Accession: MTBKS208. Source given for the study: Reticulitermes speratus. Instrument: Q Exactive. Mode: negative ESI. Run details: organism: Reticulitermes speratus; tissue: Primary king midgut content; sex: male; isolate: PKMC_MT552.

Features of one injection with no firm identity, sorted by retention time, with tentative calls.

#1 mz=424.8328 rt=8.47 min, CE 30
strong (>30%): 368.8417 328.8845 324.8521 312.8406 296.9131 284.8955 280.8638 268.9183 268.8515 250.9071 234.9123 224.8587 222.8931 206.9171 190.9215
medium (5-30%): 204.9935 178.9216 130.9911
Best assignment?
Likely inorganic or metal-containing ion. The spectrum may be mixed.

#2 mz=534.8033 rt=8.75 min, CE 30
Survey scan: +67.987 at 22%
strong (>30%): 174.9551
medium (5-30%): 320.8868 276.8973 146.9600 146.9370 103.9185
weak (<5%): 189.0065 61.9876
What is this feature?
Likely inorganic or metal-containing ion.

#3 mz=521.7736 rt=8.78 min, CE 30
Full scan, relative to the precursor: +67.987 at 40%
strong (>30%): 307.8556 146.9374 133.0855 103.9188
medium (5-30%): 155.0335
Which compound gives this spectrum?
Likely inorganic or metal-containing ion.
